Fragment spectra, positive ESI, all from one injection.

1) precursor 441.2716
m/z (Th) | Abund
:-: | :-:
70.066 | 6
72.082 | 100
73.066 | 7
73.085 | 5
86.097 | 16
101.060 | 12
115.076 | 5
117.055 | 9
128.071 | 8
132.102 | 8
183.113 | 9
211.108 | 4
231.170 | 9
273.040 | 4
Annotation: Ion C21H37N4O6+, likely [M+H]+ of C21H36N4O6; structure open. Elutes at 266 s.
Structure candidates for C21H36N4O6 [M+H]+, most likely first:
CC(C)CC(NC(=O)C(NC(=O)C(NC(=O)C1CCC(=O)N1)C(C)C)C(C)C)C(=O)O (in silico), p=13%
CCC(C)C(NC(=O)C(NC(=O)C(NC(=O)C1CCC(=O)N1)C(C)C)C(C)C)C(=O)O (in silico), p=9%
something else, p=78%
Peak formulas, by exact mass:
70.066 C4H8N+
72.082 C4H10N+
73.066 C4H9O+
86.097 C5H12N+
101.060 C5H9O2+
115.076 C6H11O2+
117.055 C5H9O3+
128.071 C6H10NO2+
132.102 C6H14NO2+
183.113 C9H15N2O2+
211.108 C10H15N2O3+
231.170 C11H23N2O3+

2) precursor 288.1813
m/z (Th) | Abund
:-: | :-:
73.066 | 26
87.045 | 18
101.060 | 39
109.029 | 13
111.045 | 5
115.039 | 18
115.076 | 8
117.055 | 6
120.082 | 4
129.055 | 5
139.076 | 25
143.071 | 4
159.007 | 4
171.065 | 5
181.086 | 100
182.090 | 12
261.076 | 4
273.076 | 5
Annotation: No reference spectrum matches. Candidate ion formulas, none certain: C14H26NO5+ 0.14. Low-mass fragments fit 117.055 C5H9O3+, 115.076 C6H11O2+, 115.039 C5H7O3+, 101.060 C5H9O2+, 87.045 C4H7O2+. Elutes at 269 s.

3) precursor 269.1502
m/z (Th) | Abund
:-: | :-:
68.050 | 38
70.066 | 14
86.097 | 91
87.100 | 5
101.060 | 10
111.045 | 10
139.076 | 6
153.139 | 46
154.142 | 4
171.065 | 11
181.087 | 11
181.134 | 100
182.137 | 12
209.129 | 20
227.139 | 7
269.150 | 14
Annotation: Ion C13H21N2O4+, likely [M+H]+ of C13H20N2O4; structure open. Elutes at 272 s.
Peak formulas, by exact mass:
68.050 C4H6N+
70.066 C4H8N+
86.097 C5H12N+
101.060 C5H9O2+
111.045 C6H7O2+
139.076 C8H11O2+
153.139 C9H17N2+
171.065 C8H11O4+
181.087 C10H13O3+
181.134 C10H17N2O+
209.129 C11H17N2O2+
227.139 C11H19N2O3+
269.150 C13H21N2O4+ precursor

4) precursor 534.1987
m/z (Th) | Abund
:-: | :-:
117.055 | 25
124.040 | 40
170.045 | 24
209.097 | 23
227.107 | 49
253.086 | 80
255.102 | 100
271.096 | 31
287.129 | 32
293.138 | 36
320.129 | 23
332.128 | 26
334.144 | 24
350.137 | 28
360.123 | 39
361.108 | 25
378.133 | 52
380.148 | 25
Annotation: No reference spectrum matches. Formula: undetermined. Low-mass fragments fit 124.040 C6H6NO2+, 117.055 C5H9O3+. Elutes at 273 s.

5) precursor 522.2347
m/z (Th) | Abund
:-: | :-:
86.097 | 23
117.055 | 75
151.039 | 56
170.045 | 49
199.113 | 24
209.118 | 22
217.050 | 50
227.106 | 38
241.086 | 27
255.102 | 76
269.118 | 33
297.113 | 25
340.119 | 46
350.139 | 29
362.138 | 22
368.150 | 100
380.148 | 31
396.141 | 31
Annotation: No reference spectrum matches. Formula: undetermined. Low-mass fragments fit 117.055 C5H9O3+, 86.097 C5H12N+. Possible markers: 86.097 (leucine or isoleucine immonium). Elutes at 273 s.

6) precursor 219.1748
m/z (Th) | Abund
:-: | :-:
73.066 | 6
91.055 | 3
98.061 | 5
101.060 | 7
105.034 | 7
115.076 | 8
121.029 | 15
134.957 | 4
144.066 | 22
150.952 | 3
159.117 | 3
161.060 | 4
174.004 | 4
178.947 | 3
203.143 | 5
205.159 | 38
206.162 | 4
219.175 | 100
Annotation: Ion formula probably C15H23O+. A better scan would help confirm this. Elutes at 275 s.

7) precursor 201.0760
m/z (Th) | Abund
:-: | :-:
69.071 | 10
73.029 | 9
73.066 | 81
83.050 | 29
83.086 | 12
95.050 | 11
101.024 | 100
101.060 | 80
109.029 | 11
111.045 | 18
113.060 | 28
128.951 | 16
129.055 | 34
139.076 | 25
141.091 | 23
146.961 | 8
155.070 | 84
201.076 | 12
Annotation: Ion formula probably C9H13O5+. Elutes at 277 s.
Peak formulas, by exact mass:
69.071 C5H9+
73.029 C3H5O2+
73.066 C4H9O+
83.050 C5H7O+
83.086 C6H11+
95.050 C6H7O+
101.024 C4H5O3+
101.060 C5H9O2+
109.029 C6H5O2+
111.045 C6H7O2+
113.060 C6H9O2+
129.055 C6H9O3+
139.076 C8H11O2+
155.070 C8H11O3+
201.076 C9H13O5+ precursor

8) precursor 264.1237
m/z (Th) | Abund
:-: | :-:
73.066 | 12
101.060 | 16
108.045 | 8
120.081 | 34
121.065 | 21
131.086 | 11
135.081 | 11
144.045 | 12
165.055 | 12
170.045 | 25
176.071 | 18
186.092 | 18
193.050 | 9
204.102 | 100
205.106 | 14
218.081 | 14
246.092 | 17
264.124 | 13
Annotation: Ion formula probably C14H18NO4+. Elutes at 282 s.
Peak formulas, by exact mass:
73.066 C4H9O+
101.060 C5H9O2+
108.045 C6H6NO+
120.081 C8H10N+
121.065 C8H9O+
131.086 C10H11+
135.081 C9H11O+
144.045 C9H6NO+
165.055 C9H9O3+
170.045 C7H8NO4+
176.071 C10H10NO2+
186.092 C12H12NO+
193.050 C10H9O4+
204.102 C12H14NO2+
218.081 C12H12NO3+
264.124 C14H18NO4+ precursor

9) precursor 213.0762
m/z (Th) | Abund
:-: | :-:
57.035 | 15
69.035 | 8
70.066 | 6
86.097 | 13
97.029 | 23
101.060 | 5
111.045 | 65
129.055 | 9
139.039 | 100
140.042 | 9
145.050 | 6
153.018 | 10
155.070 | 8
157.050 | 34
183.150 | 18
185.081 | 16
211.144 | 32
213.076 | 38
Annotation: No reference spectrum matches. Formula: undetermined. Losses from the precursor: CO to 185.081. Low-mass fragments fit 139.039 C7H7O3+, 129.055 C6H9O3+, 111.045 C6H7O2+, 101.060 C5H9O2+, 97.029 C5H5O2+. Elutes at 285 s.

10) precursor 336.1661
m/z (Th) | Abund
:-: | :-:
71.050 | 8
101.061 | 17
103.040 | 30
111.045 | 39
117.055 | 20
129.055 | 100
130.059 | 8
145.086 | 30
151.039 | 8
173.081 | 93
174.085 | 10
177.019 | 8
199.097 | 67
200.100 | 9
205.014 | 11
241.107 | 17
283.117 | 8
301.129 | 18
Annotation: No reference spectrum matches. Candidate ion formulas, none certain: C14H26NO8+ 0.36. Low-mass fragments fit 145.086 C7H13O3+, 129.055 C6H9O3+, 117.055 C5H9O3+, 111.045 C6H7O2+, 103.040 C4H7O3+, 101.061 C5H9O2+, 71.050 C4H7O+. Elutes at 286 s.

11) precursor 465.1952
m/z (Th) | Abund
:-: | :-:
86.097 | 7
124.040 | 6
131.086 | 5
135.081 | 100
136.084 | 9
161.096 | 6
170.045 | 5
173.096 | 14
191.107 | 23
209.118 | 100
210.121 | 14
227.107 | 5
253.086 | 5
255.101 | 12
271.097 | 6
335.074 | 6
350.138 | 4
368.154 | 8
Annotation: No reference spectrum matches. Candidate ion formulas, none certain: C25H29N4O3S+ 0.28. Low-mass fragments fit 135.081 C9H11O+, 131.086 C10H11+, 124.040 C6H6NO2+, 86.097 C5H12N+. Elutes at 290 s.

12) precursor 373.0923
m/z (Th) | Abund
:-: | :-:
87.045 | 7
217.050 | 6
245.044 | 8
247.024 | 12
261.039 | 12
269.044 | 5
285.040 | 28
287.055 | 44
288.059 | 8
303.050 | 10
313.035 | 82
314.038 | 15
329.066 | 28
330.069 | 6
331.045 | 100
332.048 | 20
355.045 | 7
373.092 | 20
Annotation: Ion formula probably C19H17O8+. Elutes at 292 s.
Peak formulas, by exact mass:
87.045 C4H7O2+
217.050 C12H9O4+
245.044 C13H9O5+
247.024 C12H7O6+
261.039 C13H9O6+
269.044 C15H9O5+
285.040 C15H9O6+
287.055 C15H11O6+
303.050 C15H11O7+
313.035 C16H9O7+
329.066 C17H13O7+
331.045 C16H11O8+
373.092 C19H17O8+ precursor

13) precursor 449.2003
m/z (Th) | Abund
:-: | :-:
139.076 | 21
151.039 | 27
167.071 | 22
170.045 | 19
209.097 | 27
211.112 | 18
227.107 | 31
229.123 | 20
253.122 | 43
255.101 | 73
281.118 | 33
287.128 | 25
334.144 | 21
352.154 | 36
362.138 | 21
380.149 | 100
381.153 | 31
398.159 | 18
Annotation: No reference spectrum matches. Formula: undetermined. Elutes at 298 s.

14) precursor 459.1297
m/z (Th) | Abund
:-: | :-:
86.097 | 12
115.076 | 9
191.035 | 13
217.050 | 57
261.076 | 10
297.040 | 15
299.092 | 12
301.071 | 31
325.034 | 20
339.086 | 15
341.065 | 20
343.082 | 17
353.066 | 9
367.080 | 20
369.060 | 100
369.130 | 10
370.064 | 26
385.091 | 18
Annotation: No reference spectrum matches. Formula: undetermined. Low-mass fragments fit 115.076 C6H11O2+, 86.097 C5H12N+. Elutes at 302 s.

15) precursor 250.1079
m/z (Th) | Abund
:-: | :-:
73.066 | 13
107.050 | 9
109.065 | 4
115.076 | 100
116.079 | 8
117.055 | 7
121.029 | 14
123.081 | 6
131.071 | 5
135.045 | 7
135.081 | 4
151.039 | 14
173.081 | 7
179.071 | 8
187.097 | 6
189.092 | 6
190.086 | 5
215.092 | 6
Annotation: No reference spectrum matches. Candidate ion formulas, none certain: C13H16NO4+ 0.81. Top candidate: [M+H]+ of C13H15NO4. If C13H16NO4+: fragment formulas: 189.092 C12H13O2+, 179.071 C10H11O3+, 173.081 C8H13O4+, 151.039 C8H7O3+, 135.081 C9H11O+, 135.045 C8H7O2+, 131.071 C6H11O3+, 123.081 C8H11O+, 121.029 C7H5O2+, 117.055 C5H9O3+, 115.076 C6H11O2+, 109.065 C7H9O+, 107.050 C7H7O+, 73.066 C4H9O+. Elutes at 302 s.

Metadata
Sample origin: Fusarium fujikuroi
Instrument: Q Exactive
Medium: low-nitrogen ICI medium (6 mM NH4NO3)
Material: culture extract
Treatment: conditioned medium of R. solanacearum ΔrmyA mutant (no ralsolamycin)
Project: Fusarium
Tags: Co-Culture 10% ICI 100% ICI
Repository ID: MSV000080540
